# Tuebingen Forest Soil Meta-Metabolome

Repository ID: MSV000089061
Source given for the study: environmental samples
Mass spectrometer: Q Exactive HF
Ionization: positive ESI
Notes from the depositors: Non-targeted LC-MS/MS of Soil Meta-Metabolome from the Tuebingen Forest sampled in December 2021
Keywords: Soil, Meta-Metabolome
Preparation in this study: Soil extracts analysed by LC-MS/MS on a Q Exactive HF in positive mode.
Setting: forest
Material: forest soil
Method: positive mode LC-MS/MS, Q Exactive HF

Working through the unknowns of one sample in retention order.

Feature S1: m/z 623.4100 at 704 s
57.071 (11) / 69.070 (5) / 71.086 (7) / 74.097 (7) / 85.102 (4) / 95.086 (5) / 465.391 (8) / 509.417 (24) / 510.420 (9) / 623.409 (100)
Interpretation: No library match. No formula scored well. Low-mass fragments fit 95.086 C7H11+, 85.102 C6H13+.

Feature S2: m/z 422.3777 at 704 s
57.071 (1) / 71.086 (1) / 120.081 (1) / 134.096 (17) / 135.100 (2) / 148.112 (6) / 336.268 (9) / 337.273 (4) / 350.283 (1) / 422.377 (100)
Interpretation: Likely formula C30H47N ([M+H]+, ion C30H48N+).
Peak formulas, by exact mass: m/z 422.377 C30H48N+ (precursor) | m/z 336.268 C24H34N+ (loss of C6H14) | m/z 148.112 C10H14N+ | m/z 134.096 C9H12N+ | m/z 120.081 C8H10N+ | m/z 71.086 C5H11+ | m/z 57.071 C4H9+

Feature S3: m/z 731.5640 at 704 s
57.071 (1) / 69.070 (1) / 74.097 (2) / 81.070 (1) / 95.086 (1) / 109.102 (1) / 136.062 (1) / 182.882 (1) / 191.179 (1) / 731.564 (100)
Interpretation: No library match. No formula scored well. Low-mass fragments fit 109.102 C8H13+, 95.086 C7H11+, 81.070 C6H9+, 74.097 C4H12N+, 69.070 C5H9+.

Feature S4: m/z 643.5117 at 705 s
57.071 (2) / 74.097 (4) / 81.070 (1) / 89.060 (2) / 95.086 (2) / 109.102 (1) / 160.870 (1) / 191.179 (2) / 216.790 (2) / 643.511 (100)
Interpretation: Likely formula C35H72O8 ([M+Na]+, ion C35H72NaO8+). Likely class: Organooxygen compounds. Another ion of the same compound would help confirm this.
Peak formulas, by exact mass: m/z 643.511 C35H72NaO8+ (precursor) | m/z 191.179 C14H23+ | m/z 109.102 C8H13+ | m/z 95.086 C7H11+ | m/z 81.070 C6H9+ | m/z 57.071 C4H9+

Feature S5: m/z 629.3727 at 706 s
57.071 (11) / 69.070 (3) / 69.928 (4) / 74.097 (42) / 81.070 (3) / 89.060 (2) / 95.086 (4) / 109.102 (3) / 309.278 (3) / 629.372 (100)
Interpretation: Best ion formula, uncertain: C38H55NaO4P+. Another ion of the same compound would help confirm this.

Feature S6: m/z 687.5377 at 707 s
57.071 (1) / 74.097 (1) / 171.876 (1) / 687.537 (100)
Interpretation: Ion formula C37H76NaO9+; adduct and structure open. Another ion of the same compound would help confirm this.

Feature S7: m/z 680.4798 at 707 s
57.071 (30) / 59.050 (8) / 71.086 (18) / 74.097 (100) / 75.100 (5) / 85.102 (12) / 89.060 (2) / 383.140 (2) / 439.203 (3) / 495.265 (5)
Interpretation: Best ion formula, uncertain: C42H67NO4P+. The call may need more than this one scan.
Peak formulas, by exact mass: m/z 495.265 C30H40O4P+ | m/z 85.102 C6H13+ | m/z 71.086 C5H11+ | m/z 59.050 C3H7O+ | m/z 57.071 C4H9+

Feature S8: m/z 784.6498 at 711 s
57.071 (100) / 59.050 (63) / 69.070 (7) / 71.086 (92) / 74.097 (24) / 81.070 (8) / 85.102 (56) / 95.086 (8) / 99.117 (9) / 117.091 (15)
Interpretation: Best ion formula, uncertain: C42H90NO11+.
Peak formulas, by exact mass: m/z 117.091 C6H13O2+ | m/z 99.117 C7H15+ | m/z 95.086 C7H11+ | m/z 85.102 C6H13+ | m/z 81.070 C6H9+ | m/z 71.086 C5H11+ | m/z 69.070 C5H9+ | m/z 59.050 C3H7O+ | m/z 57.071 C4H9+

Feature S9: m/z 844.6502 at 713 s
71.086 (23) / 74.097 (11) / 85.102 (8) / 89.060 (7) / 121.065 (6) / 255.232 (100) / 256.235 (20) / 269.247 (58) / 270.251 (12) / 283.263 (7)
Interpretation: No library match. No formula scored well. Low-mass fragments fit 121.065 C8H9O+, 89.060 C4H9O2+, 85.102 C6H13+.

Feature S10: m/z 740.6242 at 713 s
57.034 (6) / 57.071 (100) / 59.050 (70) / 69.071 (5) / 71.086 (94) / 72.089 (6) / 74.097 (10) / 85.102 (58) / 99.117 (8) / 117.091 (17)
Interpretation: Best ion formula, uncertain: C40H86NO10+.
Peak formulas, by exact mass: m/z 117.091 C6H13O2+ | m/z 99.117 C7H15+ | m/z 85.102 C6H13+ | m/z 71.086 C5H11+ | m/z 69.071 C5H9+ | m/z 59.050 C3H7O+ | m/z 57.071 C4H9+ | m/z 57.034 C3H5O+
Possible structures for C40H82O10 [M+NH4]+ (probability): CCCCCCCCCCCCCOCC(C)OCC(C)OCC(C)OCC(C)OCC(C)OCC(C)OCC(C)OCC(C)OCC(C)O (in silico) (0.08) | CCCCCCCCCCCCCCCCOCC(C)OCC(C)OCC(C)OCC(C)OCC(C)OCC(C)OCCOCCOCCO (in silico) (0.03) | something else (0.89)

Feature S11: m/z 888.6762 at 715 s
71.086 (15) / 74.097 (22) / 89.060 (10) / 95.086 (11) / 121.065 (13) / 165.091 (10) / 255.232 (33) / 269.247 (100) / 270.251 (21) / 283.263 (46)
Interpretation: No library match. No formula scored well. Low-mass fragments fit 121.065 C8H9O+, 95.086 C7H11+, 89.060 C4H9O2+.

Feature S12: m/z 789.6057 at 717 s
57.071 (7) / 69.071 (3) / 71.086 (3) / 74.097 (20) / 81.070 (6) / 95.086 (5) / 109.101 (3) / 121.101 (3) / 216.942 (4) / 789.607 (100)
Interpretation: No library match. No formula scored well. Low-mass fragments fit 109.101 C8H13+, 95.086 C7H11+, 81.070 C6H9+.

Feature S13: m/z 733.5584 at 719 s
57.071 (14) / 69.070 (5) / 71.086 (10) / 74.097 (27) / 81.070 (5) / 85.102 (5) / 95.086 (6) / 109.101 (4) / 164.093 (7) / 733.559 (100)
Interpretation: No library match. No formula scored well. Low-mass fragments fit 164.093 C7H10N5+, 109.101 C8H13+, 95.086 C7H11+, 85.102 C6H13+, 81.070 C6H9+, 69.070 C5H9+.

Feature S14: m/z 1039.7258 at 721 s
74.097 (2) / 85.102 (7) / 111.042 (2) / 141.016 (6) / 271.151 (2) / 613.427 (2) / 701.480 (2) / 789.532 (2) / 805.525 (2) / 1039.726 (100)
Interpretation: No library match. No formula scored well. Low-mass fragments fit 85.102 C6H13+.

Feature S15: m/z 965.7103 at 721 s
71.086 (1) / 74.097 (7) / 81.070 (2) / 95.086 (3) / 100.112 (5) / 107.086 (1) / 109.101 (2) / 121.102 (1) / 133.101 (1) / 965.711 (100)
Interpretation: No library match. No formula scored well. Low-mass fragments fit 109.101 C8H13+, 107.086 C8H11+, 100.112 C6H14N+, 95.086 C7H11+, 81.070 C6H9+.

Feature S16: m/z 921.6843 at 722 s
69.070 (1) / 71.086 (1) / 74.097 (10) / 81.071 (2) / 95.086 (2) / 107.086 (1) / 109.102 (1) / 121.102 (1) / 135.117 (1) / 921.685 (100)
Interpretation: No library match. No formula scored well. Low-mass fragments fit 109.102 C8H13+, 107.086 C8H11+, 95.086 C7H11+, 71.086 C5H11+.

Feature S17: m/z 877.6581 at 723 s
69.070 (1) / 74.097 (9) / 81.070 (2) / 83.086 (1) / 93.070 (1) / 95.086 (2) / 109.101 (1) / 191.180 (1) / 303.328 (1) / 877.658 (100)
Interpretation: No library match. No formula scored well. Low-mass fragments fit 109.101 C8H13+, 95.086 C7H11+, 93.070 C7H9+, 83.086 C6H11+.

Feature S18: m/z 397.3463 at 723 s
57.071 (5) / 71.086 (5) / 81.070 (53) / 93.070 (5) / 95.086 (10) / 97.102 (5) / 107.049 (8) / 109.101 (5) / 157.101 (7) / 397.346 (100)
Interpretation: Likely formula C28H44O ([M+H]+, ion C28H45O+).
Peak formulas, by exact mass: m/z 397.346 C28H45O+ (precursor) | m/z 109.101 C8H13+ | m/z 107.049 C7H7O+ | m/z 97.102 C7H13+ | m/z 95.086 C7H11+ | m/z 93.070 C7H9+ | m/z 81.070 C6H9+ | m/z 71.086 C5H11+ | m/z 57.071 C4H9+
Possible structures for C28H44O [M+H]+ (probability): campesta-3,5-dien-7-one, CC(C)C(C)CCC(C)C1CCC2C3C(=O)C=C4C=CCCC4(C)C3CCC12C (0.10) | something else (0.90)

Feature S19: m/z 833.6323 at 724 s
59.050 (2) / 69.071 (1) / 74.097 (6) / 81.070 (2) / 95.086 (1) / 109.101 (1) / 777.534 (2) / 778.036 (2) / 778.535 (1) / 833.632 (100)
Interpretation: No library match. No formula scored well. Low-mass fragments fit 109.101 C8H13+, 95.086 C7H11+, 81.070 C6H9+.

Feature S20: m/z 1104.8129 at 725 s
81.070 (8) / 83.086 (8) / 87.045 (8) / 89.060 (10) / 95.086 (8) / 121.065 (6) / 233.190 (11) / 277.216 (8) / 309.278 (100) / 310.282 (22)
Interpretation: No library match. No formula scored well. Low-mass fragments fit 121.065 C8H9O+, 95.086 C7H11+, 89.060 C4H9O2+, 87.045 C4H7O2+, 83.086 C6H11+, 81.070 C6H9+.

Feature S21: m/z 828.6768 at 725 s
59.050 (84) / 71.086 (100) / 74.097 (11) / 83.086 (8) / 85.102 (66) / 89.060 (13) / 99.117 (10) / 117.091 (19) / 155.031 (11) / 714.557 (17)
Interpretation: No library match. No formula scored well. Low-mass fragments fit 117.091 C6H13O2+, 99.117 C7H15+, 89.060 C4H9O2+, 85.102 C6H13+, 83.086 C6H11+.

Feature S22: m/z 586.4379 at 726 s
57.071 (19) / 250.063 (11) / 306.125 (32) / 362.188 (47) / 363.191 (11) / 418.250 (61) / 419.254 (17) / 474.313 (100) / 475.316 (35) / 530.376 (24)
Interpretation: Likely formula C36H60NO3P ([M+H]+, ion C36H61NO3P+). Likely class: Benzene and substituted derivatives.
Peak formulas, by exact mass: m/z 530.376 C32H53NO3P+ (loss of C4H8) | m/z 474.313 C28H45NO3P+ | m/z 418.250 C24H37NO3P+ | m/z 362.188 C20H29NO3P+ | m/z 306.125 C16H21NO3P+ | m/z 250.063 C12H13NO3P+ | m/z 57.071 C4H9+
Possible structures for C36H60NO3P [M+H]+ (probability): CCCCN(CCCC)P(=O)(Oc1ccc(C(C)(C)C)cc1C(C)(C)C)Oc1ccc(C(C)(C)C)cc1C(C)(C)C (in silico) (0.11) | CC(C)(C)c1cc(C(C)(C)C)c(OP(N)(=O)Oc2c(C(C)(C)C)cc(C(C)(C)C)cc2C(C)(C)C)c(C(C)(C)C)c1 (in silico) (0.03) | something else (0.86)

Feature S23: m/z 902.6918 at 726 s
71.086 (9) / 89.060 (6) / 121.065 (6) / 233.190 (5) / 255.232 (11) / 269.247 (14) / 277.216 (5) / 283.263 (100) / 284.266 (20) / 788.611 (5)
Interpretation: Tentatively CCCCCCCCCCCCCCCC(=O)OCCOCCOCCOCCOCCOCCOCCOCCOCCOCCOc1ccc(CCCCCCCC)cc1 or a related isomer (C50H92O12, [M+NH4]+).
Peak formulas, by exact mass: m/z 283.263 C18H35O2+ | m/z 277.216 C18H29O2+ | m/z 269.247 C17H33O2+ | m/z 255.232 C16H31O2+ | m/z 233.190 C16H25O+ | m/z 121.065 C8H9O+ | m/z 71.086 C5H11+
Possible structures for C50H92O12 [M+NH4]+ (probability): CCCCCCCCCCCCCCCC(=O)OCCOCCOCCOCCOCCOCCOCCOCCOCCOCCOc1ccc(CCCCCCCC)cc1 (0.64) | something else (0.36)

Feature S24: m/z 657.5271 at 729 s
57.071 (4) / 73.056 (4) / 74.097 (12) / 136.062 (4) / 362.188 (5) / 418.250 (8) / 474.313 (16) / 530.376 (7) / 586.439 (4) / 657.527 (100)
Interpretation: Ion formula C36H74NaO8+; adduct and structure open. Another ion of the same compound would help confirm this.

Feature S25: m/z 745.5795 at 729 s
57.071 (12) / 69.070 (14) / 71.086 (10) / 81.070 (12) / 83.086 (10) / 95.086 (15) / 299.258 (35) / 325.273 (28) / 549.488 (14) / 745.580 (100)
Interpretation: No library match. No formula scored well. Low-mass fragments fit 95.086 C7H11+, 83.086 C6H11+, 81.070 C6H9+.

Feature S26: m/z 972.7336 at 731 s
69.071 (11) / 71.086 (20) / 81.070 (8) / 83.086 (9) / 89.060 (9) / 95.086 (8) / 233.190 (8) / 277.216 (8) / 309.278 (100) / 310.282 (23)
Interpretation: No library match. No formula scored well. Low-mass fragments fit 95.086 C7H11+, 89.060 C4H9O2+, 83.086 C6H11+, 81.070 C6H9+.

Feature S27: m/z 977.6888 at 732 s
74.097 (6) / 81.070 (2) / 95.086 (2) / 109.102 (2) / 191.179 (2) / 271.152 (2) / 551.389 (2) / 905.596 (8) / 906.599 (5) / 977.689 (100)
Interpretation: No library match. No formula scored well. Low-mass fragments fit 109.102 C8H13+, 95.086 C7H11+, 81.070 C6H9+, 74.097 C4H12N+.

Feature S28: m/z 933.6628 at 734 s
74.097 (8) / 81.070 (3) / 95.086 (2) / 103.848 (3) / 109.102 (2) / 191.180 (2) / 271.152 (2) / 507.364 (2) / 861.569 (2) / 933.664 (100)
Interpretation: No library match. No formula scored well. Low-mass fragments fit 109.102 C8H13+, 95.086 C7H11+, 81.070 C6H9+.

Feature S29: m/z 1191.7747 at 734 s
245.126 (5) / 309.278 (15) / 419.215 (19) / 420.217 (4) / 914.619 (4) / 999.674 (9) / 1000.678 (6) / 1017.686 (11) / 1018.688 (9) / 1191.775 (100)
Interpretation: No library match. No formula scored well.

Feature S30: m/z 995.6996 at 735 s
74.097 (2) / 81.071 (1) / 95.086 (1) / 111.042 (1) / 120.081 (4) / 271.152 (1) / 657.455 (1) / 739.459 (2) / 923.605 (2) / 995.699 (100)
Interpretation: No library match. No formula scored well. Low-mass fragments fit 120.081 C8H10N+, 95.086 C7H11+.

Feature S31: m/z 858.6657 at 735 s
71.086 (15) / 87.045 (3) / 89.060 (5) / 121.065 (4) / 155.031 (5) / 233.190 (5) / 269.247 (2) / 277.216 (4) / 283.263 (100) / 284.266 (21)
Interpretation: [M+NH4]+ of C48H88O11; probably CCCCCCCCCCCCCCCC(=O)OCCOCCOCCOCCOCCOCCOCCOCCOCCOc1ccc(CCCCCCCC)cc1 or a near isomer.
Peak formulas, by exact mass: m/z 283.263 C18H35O2+ | m/z 277.216 C18H29O2+ | m/z 233.190 C16H25O+ | m/z 121.065 C8H9O+ | m/z 71.086 C5H11+
Possible structures for C48H88O11 [M+NH4]+ (probability): CCCCCCCCCCCCCCCC(=O)OCCOCCOCCOCCOCCOCCOCCOCCOCCOc1ccc(CCCCCCCC)cc1 (0.72) | something else (0.28)

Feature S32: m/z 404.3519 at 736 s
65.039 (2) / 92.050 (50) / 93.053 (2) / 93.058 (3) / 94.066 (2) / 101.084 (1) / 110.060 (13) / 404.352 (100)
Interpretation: Tentatively pyridin-3-ylmethyl icosanoate, CCCCCCCCCCCCCCCCCCCC(=O)OCc1cccnc1 or a related isomer (C26H45NO2, [M+H]+).
Peak formulas, by exact mass: m/z 404.352 C26H46NO2+ (precursor) | m/z 110.060 C6H8NO+ | m/z 92.050 C6H6N+
Possible structures for C26H45NO2 [M+H]+ (probability): pyridin-3-ylmethyl icosanoate, CCCCCCCCCCCCCCCCCCCC(=O)OCc1cccnc1 (0.28) | something else (0.72)

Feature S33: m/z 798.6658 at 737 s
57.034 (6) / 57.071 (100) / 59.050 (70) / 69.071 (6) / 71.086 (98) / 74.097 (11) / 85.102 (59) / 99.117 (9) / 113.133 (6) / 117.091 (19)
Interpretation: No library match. No formula scored well. Low-mass fragments fit 117.091 C6H13O2+, 113.133 C8H17+, 99.117 C7H15+, 85.102 C6H13+.

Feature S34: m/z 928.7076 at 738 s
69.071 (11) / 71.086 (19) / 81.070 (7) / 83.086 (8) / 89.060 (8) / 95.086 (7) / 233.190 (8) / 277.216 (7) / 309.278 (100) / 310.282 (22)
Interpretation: Best ion formula, uncertain: C52H98NO12+. Another ion of the same compound would help confirm this.
Peak formulas, by exact mass: m/z 309.278 C20H37O2+ | m/z 277.216 C18H29O2+ | m/z 233.190 C16H25O+ | m/z 95.086 C7H11+ | m/z 83.086 C6H11+ | m/z 81.070 C6H9+ | m/z 71.086 C5H11+ | m/z 69.071 C5H9+
